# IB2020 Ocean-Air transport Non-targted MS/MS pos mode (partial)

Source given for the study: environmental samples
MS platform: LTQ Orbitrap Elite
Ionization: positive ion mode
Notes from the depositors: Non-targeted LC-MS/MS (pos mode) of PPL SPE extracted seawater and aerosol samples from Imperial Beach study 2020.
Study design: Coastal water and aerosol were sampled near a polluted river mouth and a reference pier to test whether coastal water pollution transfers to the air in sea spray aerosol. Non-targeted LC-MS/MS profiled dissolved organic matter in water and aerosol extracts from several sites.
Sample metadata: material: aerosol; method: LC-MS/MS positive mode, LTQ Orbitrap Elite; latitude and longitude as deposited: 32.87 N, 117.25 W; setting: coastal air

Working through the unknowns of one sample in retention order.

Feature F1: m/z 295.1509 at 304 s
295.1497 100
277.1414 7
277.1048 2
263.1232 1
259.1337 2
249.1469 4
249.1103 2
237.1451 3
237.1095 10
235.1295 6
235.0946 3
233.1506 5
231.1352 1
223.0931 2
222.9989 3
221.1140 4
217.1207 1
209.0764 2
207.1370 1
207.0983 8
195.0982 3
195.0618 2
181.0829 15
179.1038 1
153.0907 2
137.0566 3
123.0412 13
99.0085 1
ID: Ion formula probably C14H24NaO5+. A better scan would help confirm this.
Peaks:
- 123.0412 = C5H8NaO2+ (loss of C9H16O3)
- 137.0566 = C6H10NaO2+ (loss of C8H14O3)
- 153.0907 = C9H13O2+ (loss of C5H11NaO3)
- 179.1038 = C9H16NaO2+ (loss of C5H8O3)
- 181.0829 = C8H14NaO3+ (loss of C6H10O2)
- 195.0618 = C8H12NaO4+ (loss of C6H12O)
- 195.0982 = C9H16NaO3+ (loss of C5H8O2)
- 207.0983 = C10H16NaO3+ (loss of C4H8O2)
- 207.1370 = C13H19O2+ (loss of CH5NaO3)
- 217.1207 = C14H17O2+ (loss of H7NaO3)
- 221.1140 = C11H18NaO3+ (loss of C3H6O2)
- 223.0931 = C10H16NaO4+ (loss of C4H8O)
- 231.1352 = C13H20NaO2+ (loss of CH2O2 + H2O)
- 233.1506 = C13H22NaO2+ (loss of CH2O3)
- 235.1295 = C12H20NaO3+ (loss of C2H4O2)
- 237.1095 = C11H18NaO4+ (loss of C3H6O)
- 237.1451 = C12H22NaO3+ (loss of C2H2O2)
- 295.1497 = C14H24NaO5+ (precursor)

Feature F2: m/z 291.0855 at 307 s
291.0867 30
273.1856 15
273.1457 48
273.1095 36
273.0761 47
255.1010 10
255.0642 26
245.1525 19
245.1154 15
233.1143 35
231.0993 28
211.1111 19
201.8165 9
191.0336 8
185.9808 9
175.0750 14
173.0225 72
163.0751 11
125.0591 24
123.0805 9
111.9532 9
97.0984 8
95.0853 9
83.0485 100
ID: Ion formula probably C15H15O6+. A better scan would help confirm this.

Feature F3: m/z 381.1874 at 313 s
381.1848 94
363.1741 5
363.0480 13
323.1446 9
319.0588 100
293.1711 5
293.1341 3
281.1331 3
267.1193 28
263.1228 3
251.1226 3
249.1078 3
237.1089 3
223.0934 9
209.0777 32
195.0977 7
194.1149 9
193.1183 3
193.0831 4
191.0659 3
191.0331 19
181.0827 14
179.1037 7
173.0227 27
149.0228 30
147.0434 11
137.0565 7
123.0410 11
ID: C18H30NaO7+; most likely C18H30O7 as [M+Na]+. No structure assigned. A better scan would help confirm this.
Peaks:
- 123.0410 = C5H8NaO2+
- 137.0565 = C6H10NaO2+
- 147.0434 = C9H7O2+
- 149.0228 = C8H5O3+
- 179.1037 = C9H16NaO2+
- 181.0827 = C8H14NaO3+
- 191.0331 = C10H7O4+ (loss of C8H23NaO3)
- 193.0831 = C9H14NaO3+ (loss of C9H16O4)
- 195.0977 = C9H16NaO3+ (loss of C9H14O4)
- 209.0777 = C9H14NaO4+ (loss of C9H16O3)
- 223.0934 = C10H16NaO4+ (loss of C8H14O3)
- 267.1193 = C12H20NaO5+ (loss of C6H10O2)
- 293.1711 = C15H26NaO4+ (loss of C3H4O3)
- 323.1446 = C15H24NaO6+ (loss of C3H6O)
- 381.1848 = C18H30NaO7+ (precursor)

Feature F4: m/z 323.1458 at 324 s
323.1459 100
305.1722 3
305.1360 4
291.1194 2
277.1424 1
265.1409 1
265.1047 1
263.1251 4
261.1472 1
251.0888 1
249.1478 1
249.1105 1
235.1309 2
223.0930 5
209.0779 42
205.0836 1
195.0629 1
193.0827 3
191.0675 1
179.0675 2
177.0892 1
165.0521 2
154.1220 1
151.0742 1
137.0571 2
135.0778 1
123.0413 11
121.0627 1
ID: C15H24NaO6+; most likely C15H24O6 as [M+Na]+. No structure assigned.
Peaks:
- 123.0413 = C5H8NaO2+
- 137.0571 = C6H10NaO2+ (loss of C9H14O4)
- 165.0521 = C7H10NaO3+ (loss of C8H14O3)
- 179.0675 = C8H12NaO3+ (loss of C7H12O3)
- 193.0827 = C9H14NaO3+ (loss of C6H10O3)
- 209.0779 = C9H14NaO4+ (loss of C6H10O2)
- 223.0930 = C10H16NaO4+ (loss of C5H8O2)
- 263.1251 = C13H20NaO4+ (loss of C2H4O2)
- 323.1459 = C15H24NaO6+ (precursor)

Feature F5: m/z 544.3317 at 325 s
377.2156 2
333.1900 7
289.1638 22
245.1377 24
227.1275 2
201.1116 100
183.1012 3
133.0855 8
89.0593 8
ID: Tentatively O=C(CCCCCCC(=O)OCCOCCOCCOCCO)OCCOCCOCCOCCO (C24H46O12, [M+NH4]+). Likely class: Fatty Acyls.
Peaks:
- 89.0593 = C4H9O2+
- 133.0855 = C6H13O3+
- 201.1116 = C10H17O4+
- 245.1377 = C12H21O5+
- 289.1638 = C14H25O6+
Structure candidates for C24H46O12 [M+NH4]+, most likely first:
- O=C(CCCCCCC(=O)OCCOCCOCCOCCO)OCCOCCOCCOCCO, p=61%
- none of these, p=39%

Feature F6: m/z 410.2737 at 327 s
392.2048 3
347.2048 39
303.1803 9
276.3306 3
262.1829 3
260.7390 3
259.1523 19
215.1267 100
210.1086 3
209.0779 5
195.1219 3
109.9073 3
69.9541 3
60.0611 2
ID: Tentative formulas, best first: C19H40NO8+ (score 0.64, explains 48%). Top candidate: [M+NH4]+ of C19H36O8. If C19H40NO8+: peaks explained: 347.2048 C17H31O7+, 215.1267 C11H19O4+.

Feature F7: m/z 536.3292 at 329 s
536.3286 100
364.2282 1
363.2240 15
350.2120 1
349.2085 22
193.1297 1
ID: Ion formula probably C26H47N3NaO7+.
Peaks:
- 349.2085 = C17H30N2NaO4+ (loss of C9H17NO3)
- 363.2240 = C18H32N2NaO4+ (loss of C8H15NO3)
- 536.3286 = C26H47N3NaO7+ (precursor)

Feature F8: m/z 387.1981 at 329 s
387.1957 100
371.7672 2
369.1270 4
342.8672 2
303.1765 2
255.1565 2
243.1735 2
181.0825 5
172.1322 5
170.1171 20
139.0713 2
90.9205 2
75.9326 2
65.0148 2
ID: Losses from the precursor: C5H8O4 to 255.1565. By mass alone: 172.1322 C9H18NO2+, 170.1171 C9H16NO2+.

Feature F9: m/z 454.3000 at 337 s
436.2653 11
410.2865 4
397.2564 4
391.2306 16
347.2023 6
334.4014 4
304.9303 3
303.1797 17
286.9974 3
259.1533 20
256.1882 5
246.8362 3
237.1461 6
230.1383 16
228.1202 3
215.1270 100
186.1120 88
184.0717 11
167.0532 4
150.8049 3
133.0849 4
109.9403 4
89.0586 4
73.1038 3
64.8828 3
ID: Ion formula probably C21H44NO9+. A better scan would help confirm this.
Peaks:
- 89.0586 = C4H9O2+
- 184.0717 = C9H12O4+•
- 186.1120 = C9H16NO3+
- 215.1270 = C11H19O4+
- 230.1383 = C11H20NO4+
- 391.2306 = C19H35O8+ (loss of C2H9NO)

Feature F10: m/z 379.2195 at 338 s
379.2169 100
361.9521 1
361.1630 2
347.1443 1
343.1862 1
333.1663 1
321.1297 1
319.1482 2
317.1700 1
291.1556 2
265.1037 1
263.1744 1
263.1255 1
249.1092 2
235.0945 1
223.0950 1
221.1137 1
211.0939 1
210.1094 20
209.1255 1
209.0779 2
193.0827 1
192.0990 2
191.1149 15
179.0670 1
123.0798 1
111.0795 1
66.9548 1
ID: C18H32N2NaO5+; most likely C18H32N2O5 as [M+Na]+. No structure assigned.
Peaks:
- 123.0798 = C8H11O+
- 179.0670 = C8H12NaO3+
- 191.1149 = C9H16N2NaO+ (loss of C9H16O4)
- 192.0990 = C9H15NNaO2+ (loss of C9H17NO3)
- 193.0827 = C9H14NaO3+ (loss of C9H18N2O2)
- 209.0779 = C9H14NaO4+ (loss of C9H18N2O)
- 209.1255 = C9H18N2NaO2+ (loss of C9H14O3)
- 210.1094 = C9H17NNaO3+ (loss of C9H15NO2)
- 211.0939 = C9H16NaO4+ (loss of C9H16N2O)
- 249.1092 = C12H18NaO4+ (loss of C6H14N2O)
- 291.1556 = C15H24NaO4+ (loss of C3H8N2O)
- 333.1663 = C17H26NaO5+ (loss of CH6N2)
- 379.2169 = C18H32N2NaO5+ (precursor)

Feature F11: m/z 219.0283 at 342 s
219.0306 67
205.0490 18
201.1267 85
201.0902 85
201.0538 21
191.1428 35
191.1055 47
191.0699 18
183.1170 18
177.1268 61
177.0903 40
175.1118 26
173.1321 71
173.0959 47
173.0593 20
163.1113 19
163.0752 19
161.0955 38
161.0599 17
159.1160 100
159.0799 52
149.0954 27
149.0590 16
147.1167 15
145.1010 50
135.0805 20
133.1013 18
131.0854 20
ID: Unassigned.

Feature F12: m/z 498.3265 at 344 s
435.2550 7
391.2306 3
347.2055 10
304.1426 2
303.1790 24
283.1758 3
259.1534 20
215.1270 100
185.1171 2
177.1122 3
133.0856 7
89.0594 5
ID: C23H48NO10+; most likely C23H44O10 as [M+NH4]+. No structure assigned.
Peaks:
- 89.0594 = C4H9O2+
- 133.0856 = C6H13O3+
- 215.1270 = C11H19O4+
- 259.1534 = C13H23O5+

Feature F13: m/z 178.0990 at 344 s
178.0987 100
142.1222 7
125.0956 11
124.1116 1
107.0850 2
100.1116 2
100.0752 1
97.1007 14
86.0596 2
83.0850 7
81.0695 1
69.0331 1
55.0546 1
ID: Tentatively 8-chlorooctanamide, NC(=O)CCCCCCCCl (C8H16ClNO, [M+H]+). Likely class: Fatty Acyls.
Peaks:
- 55.0546 = C4H7+ (loss of C4H10ClNO)
- 69.0331 = C4H5O+ (loss of C4H12ClN)
- 81.0695 = C6H9+ (loss of C2H8ClNO)
- 83.0850 = C6H11+ (loss of C2H6ClNO)
- 86.0596 = C4H8NO+ (loss of C4H9Cl)
- 97.1007 = C7H13+ (loss of CH4ClNO)
- 100.0752 = C5H10NO+ (loss of C3H7Cl)
- 100.1116 = C6H14N+ (loss of C2H3ClO)
- 124.1116 = C8H14N+ (loss of H3ClO)
- 142.1222 = C8H16NO+ (loss of HCl)
- 178.0987 = C8H17ClNO+ (precursor)
Structure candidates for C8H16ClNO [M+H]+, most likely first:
- 8-chlorooctanamide, NC(=O)CCCCCCCCl, p=64%
- none of these, p=36%

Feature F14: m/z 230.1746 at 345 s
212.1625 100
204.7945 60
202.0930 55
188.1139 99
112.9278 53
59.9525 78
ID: Ion formula probably C12H24NO3+.

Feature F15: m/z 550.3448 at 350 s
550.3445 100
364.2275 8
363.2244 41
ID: Ion formula probably C27H49N3NaO7+.
Peaks:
- 363.2244 = C18H32N2NaO4+ (loss of C9H17NO3)
- 550.3445 = C27H49N3NaO7+ (precursor)

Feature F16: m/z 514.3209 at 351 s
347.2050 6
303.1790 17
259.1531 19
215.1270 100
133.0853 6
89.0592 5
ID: C23H48NO11+; most likely C23H44O11 as [M+NH4]+. No structure assigned.
Peaks:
- 89.0592 = C4H9O2+
- 133.0853 = C6H13O3+
- 215.1270 = C11H19O4+
- 259.1531 = C13H23O5+
Structure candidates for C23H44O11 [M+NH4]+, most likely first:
- O=C(O)CCCCCCCC(=O)OCCOCCOCCOCCOCCOCCOCCO (in silico), p=15%
- O=C(CCCCCCCC(=O)OCCOCCOCCOCCO)OCCOCCOCCO (in silico), p=7%
- none of these, p=78%

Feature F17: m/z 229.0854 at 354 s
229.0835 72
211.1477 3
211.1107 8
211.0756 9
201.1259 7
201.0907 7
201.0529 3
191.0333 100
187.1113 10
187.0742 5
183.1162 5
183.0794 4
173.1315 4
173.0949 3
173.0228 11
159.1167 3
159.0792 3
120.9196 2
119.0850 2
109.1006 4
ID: Ion formula probably C14H13O3+.

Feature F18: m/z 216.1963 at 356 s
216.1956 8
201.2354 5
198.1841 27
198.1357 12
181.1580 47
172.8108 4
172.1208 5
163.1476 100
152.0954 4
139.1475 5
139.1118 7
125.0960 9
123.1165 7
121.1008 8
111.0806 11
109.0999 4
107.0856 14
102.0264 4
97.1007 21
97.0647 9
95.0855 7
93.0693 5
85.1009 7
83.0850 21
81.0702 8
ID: Losses from the precursor: H2O + NH3 to 181.1580. By mass alone: 97.1007 C7H13+, 85.1009 C6H13+, 83.0850 C6H11+.

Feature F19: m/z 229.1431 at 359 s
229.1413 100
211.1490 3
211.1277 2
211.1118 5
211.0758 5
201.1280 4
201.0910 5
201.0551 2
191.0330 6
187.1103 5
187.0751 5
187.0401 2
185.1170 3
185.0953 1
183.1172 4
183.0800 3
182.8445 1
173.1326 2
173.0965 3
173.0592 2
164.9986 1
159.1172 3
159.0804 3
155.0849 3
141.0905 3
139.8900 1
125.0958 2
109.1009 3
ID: Ion formula probably C12H21O4+. A better scan would help confirm this.
